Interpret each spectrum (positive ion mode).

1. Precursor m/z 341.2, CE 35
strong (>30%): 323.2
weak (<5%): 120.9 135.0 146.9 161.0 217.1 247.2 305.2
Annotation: Tentative composition C23H33O2+. The call may need more than this one scan. It comes off at 75.7 min.

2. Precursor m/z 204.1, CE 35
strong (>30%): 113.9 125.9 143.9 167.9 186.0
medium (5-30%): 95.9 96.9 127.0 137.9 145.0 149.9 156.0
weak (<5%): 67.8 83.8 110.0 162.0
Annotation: Tentative composition C8H14NO5+. The call may need more than this one scan. It comes off at 74.8 min.

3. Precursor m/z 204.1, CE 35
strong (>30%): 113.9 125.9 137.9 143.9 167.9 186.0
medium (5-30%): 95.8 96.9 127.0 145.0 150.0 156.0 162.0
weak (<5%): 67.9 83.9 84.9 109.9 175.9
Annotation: Tentative composition C8H14NO5+. The call may need more than this one scan. It comes off at 75.3 min.

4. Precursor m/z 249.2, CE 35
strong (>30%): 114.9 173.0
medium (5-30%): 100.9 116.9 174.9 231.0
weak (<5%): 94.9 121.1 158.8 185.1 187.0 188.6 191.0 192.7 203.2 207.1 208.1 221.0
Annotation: Tentative composition C13H29O4+. The call may need more than this one scan. It comes off at 74.9 min.

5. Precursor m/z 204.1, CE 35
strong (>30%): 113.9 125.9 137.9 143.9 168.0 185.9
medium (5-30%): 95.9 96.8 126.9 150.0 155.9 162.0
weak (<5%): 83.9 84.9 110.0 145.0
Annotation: Tentative composition C8H14NO5+. The call may need more than this one scan. It comes off at 75.4 min.

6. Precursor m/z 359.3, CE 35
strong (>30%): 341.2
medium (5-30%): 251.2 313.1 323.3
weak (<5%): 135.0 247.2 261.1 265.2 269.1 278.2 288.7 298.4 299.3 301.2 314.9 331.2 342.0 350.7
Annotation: Tentative composition C23H35O3+. The call may need more than this one scan. It comes off at 75.9 min.

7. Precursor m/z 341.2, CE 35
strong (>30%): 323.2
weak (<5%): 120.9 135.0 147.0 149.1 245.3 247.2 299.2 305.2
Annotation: Tentative composition C23H33O2+. The call may need more than this one scan. It comes off at 74.6 min.

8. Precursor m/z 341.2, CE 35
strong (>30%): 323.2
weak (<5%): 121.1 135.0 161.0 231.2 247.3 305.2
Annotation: Tentative composition C23H33O2+. The call may need more than this one scan. It comes off at 75.0 min.

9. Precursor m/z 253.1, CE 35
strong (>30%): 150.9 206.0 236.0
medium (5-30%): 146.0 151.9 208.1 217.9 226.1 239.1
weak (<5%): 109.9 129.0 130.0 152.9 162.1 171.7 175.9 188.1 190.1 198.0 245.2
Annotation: Tentative composition C16H13O3+. The call may need more than this one scan. It comes off at 75.2 min.

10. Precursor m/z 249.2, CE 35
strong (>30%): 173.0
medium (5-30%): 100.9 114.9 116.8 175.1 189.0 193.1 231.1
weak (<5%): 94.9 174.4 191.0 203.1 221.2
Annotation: Tentative composition C13H29O4+. The call may need more than this one scan. It comes off at 75.4 min.

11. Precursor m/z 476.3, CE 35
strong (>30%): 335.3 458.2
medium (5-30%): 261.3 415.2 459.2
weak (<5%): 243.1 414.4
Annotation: Tentative composition C23H43NO7P+. The call may need more than this one scan. It comes off at 75.4 min.

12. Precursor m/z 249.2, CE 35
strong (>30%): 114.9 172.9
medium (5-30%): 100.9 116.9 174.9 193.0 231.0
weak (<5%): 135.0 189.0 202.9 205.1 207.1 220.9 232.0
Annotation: Tentative composition C13H29O4+. The call may need more than this one scan. It comes off at 75.5 min.

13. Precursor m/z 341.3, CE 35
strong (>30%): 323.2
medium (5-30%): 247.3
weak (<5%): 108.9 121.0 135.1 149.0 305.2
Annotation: Tentative composition C23H33O2+. The call may need more than this one scan. Estimated probability 0.79. It comes off at 75.5 min.

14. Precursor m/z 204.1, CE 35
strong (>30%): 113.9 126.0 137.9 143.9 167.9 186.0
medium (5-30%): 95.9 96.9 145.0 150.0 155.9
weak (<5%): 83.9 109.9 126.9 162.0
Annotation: Tentative composition C8H14NO5+. The call may need more than this one scan. It comes off at 75.9 min.

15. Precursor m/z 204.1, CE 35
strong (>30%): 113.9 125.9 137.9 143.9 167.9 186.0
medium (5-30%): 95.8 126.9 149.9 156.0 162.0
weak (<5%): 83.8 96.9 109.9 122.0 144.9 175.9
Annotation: Tentative composition C8H14NO5+. The call may need more than this one scan. It comes off at 74.9 min.

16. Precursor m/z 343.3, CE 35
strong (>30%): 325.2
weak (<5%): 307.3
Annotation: Tentative composition C20H39O2S+. The call may need more than this one scan. It comes off at 74.6 min.

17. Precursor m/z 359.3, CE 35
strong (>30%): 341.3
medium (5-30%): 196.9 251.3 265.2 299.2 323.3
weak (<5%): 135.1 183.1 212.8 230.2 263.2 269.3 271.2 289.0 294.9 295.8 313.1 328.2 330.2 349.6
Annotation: Tentative composition C23H35O3+. The call may need more than this one scan. It comes off at 75.9 min.

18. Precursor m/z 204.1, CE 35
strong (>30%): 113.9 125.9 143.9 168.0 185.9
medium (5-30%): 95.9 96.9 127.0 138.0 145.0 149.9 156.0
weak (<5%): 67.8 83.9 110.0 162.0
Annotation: Tentative composition C8H14NO5+. The call may need more than this one scan. It comes off at 75.8 min.

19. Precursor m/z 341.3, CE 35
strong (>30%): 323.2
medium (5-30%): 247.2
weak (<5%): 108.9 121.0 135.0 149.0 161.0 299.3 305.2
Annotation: Tentative composition C23H33O2+. The call may need more than this one scan. It comes off at 76.0 min.

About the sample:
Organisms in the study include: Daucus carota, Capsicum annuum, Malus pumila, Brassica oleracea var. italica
Mass spectrometer: LTQ-FT (Thermo Fisher Scientific)
Run details: tissue: fruit; organism: Capsicum annuum; isolate: KDRI2022_SE62_KP009
Title: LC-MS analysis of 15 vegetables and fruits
